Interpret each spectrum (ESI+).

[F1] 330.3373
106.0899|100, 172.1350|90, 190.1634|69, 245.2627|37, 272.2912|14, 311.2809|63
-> Ion formula probably C20H44NO2+. Much of the strong signal is not assigned to this ion. Observed at 1763 s.

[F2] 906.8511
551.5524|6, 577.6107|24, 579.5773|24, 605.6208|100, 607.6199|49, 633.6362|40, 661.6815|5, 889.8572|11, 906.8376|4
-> Ion formula probably C57H112NO6+. A better scan would help confirm this. Observed at 1749 s.

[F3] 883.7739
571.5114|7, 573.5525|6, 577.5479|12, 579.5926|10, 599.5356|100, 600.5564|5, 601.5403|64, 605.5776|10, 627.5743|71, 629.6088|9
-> Ion formula C55H104NaO6+; adduct and structure open. A better scan would help confirm this. Observed at 1730 s.
Peaks: 571.5114 = C38H67O3+ | 601.5403 = C36H73O6+ | 627.5743 = C42H75O3+ | 629.6088 = C39H81O5+

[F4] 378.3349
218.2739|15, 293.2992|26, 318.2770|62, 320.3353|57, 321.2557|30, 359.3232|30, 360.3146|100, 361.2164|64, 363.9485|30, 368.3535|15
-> Ion formula C22H45NNaO2+; adduct and structure open. Another ion of the same compound would help confirm this. Much of the strong signal is not assigned to this ion. Observed at 1783 s.

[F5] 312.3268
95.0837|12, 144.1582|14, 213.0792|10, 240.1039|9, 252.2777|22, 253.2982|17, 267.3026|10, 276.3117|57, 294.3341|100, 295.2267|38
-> Ion formula C20H42NO+; adduct and structure open. A better scan would help confirm this. Much of the strong signal is not assigned to this ion. Observed at 1780 s.

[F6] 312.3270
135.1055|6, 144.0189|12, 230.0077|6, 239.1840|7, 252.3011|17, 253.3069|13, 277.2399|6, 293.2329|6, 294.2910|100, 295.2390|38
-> Ion formula probably C20H42NO+. Observed at 1759 s.

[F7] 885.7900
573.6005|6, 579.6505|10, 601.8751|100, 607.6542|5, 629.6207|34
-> Ion formula C55H106NaO6+; adduct and structure open. A better scan would help confirm this. Much of the strong signal is not assigned to this ion. Observed at 1752 s.

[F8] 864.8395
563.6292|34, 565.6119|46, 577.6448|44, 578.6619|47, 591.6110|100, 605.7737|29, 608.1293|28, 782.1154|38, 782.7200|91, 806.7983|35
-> Ion formula probably C55H110NO5+. Observed at 1767 s.

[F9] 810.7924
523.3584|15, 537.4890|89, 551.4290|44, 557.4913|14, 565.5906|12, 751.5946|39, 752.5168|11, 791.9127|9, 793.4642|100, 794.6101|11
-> Ion formula probably C51H104NO5+. Much of the strong signal is not assigned to this ion. Observed at 1744 s.

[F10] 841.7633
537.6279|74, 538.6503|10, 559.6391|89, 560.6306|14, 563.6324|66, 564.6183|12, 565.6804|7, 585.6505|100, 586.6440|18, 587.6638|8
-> Ion formula C53H102NaO5+; adduct and structure open. Another ion of the same compound would help confirm this. Observed at 1740 s.

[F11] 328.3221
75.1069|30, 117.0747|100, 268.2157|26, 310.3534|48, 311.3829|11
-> Ion formula C20H42NO2+; adduct and structure open. A better scan would help confirm this. Much of the strong signal is not assigned to this ion. Observed at 1758 s.

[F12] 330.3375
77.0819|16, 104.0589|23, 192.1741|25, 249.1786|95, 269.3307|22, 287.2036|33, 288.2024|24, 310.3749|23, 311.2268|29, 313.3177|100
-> Ion formula probably C20H44NO2+. A better scan would help confirm this. Much of the strong signal is not assigned to this ion. Observed at 1790 s.

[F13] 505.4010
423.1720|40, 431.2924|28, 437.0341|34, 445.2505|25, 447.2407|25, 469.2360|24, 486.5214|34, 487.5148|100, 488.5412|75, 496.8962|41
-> Ion formula probably C30H53N2O4+. A better scan would help confirm this. Much of the strong signal is not assigned to this ion. Observed at 1784 s.

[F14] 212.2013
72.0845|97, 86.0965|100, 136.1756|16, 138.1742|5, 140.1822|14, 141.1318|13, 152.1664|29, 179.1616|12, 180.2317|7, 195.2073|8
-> Ion formula probably C13H26NO+. Much of the strong signal is not assigned to this ion. Observed at 1743 s.

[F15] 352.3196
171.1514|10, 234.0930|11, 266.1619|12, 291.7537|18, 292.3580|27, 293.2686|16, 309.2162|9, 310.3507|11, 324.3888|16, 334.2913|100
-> Ion formula probably C20H43NNaO2+. Another ion of the same compound would help confirm this. Much of the strong signal is not assigned to this ion. Observed at 1777 s.

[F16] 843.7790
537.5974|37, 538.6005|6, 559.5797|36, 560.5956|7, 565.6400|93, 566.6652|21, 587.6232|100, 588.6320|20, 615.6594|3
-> Ion formula probably C53H104NaO5+. Another ion of the same compound would help confirm this. Observed at 1771 s.

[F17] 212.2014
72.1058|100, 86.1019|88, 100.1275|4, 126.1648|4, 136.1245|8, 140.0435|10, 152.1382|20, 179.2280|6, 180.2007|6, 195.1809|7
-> Ion formula probably C13H26NO+. A better scan would help confirm this. Much of the strong signal is not assigned to this ion. Observed at 1769 s.

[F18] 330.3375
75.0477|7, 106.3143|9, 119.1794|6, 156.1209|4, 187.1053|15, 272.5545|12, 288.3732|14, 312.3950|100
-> Ion formula probably C20H44NO2+. Much of the strong signal is not assigned to this ion. Observed at 1781 s.

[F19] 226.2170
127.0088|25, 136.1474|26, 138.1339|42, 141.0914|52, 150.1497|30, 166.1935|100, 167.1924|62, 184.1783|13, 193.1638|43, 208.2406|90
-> Ion formula probably C14H28NO+. A better scan would help confirm this. Much of the strong signal is not assigned to this ion. Observed at 1742 s.

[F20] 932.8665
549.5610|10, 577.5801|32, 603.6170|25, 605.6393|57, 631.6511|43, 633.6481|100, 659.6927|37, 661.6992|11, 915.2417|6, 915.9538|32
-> Ion formula probably C59H114NO6+. Observed at 1748 s.

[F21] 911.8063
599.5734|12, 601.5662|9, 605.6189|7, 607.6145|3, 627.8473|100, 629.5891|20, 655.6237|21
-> Ion formula C57H108NaO6+; adduct and structure open. A better scan would help confirm this. Much of the strong signal is not assigned to this ion. Observed at 1749 s.

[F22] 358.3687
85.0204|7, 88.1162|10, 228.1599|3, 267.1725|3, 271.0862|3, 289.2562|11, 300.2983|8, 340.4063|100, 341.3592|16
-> Ion formula probably C22H48NO2+. Observed at 1755 s.

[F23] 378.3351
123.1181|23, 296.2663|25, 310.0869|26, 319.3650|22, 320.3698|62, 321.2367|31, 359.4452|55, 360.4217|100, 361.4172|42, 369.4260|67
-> Ion formula probably C22H45NNaO2+. Another ion of the same compound would help confirm this. Much of the strong signal is not assigned to this ion. Observed at 1756 s.

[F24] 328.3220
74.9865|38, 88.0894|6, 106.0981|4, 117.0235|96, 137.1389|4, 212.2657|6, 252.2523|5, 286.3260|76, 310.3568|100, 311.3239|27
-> Ion formula probably C20H42NO2+. Much of the strong signal is not assigned to this ion. Observed at 1737 s.

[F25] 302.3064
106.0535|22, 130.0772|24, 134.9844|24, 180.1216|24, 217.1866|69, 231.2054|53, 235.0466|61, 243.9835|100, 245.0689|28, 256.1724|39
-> Ion formula probably C18H40NO2+. A better scan would help confirm this. Much of the strong signal is not assigned to this ion. Observed at 1762 s.

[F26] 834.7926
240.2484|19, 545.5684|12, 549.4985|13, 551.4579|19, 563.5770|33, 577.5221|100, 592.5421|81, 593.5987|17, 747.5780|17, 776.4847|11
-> Ion formula probably C53H104NO5+. Observed at 1735 s.

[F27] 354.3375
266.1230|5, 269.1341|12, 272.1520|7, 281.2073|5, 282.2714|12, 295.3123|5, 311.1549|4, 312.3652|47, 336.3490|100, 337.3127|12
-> Ion formula probably C22H44NO2+. Much of the strong signal is not assigned to this ion. Observed at 1783 s.

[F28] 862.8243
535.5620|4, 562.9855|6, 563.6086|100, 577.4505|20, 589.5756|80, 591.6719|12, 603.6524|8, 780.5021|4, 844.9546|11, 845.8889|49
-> Ion formula probably C55H108NO5+. A better scan would help confirm this. Observed at 1739 s.

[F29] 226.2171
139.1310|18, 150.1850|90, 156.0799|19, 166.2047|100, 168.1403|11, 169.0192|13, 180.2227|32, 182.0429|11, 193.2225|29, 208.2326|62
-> Ion formula probably C14H28NO+. A better scan would help confirm this. Much of the strong signal is not assigned to this ion. Observed at 1779 s.

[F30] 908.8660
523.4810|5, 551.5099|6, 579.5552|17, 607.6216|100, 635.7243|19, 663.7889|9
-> Ion formula C57H114NO6+; adduct and structure open. A better scan would help confirm this. Observed at 1779 s.

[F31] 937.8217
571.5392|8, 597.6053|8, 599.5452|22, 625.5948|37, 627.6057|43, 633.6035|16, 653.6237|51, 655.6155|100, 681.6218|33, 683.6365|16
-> Ion formula C59H110NaO6+; adduct and structure open. Class: Glycerolipids. A better scan would help confirm this. Observed at 1750 s.
Peaks: 625.5948 = C43H77O2+ | 627.6057 = C41H80NaO2+ | 681.6218 = C46H81O3+ | 683.6365 = C46H83O3+

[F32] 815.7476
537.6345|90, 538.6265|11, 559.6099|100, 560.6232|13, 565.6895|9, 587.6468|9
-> Ion formula probably C51H100NaO5+. Another ion of the same compound would help confirm this. Observed at 1743 s.

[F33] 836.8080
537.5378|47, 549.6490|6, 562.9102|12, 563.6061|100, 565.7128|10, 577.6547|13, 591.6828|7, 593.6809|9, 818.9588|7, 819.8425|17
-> Ion formula probably C53H106NO5+. A better scan would help confirm this. Much of the strong signal is not assigned to this ion. Observed at 1741 s.

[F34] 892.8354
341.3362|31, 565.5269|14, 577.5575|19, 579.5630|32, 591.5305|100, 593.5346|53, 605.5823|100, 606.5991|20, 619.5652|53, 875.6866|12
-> Ion formula probably C56H110NO6+. Observed at 1737 s.

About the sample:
Organism: Homo sapiens
Mass spectrometer: LTQ Orbitrap Velos
Strain: HEK293T
Material: cells
Treatment: viral protein NSP2 plasmid
Time: 48 h
Dataset: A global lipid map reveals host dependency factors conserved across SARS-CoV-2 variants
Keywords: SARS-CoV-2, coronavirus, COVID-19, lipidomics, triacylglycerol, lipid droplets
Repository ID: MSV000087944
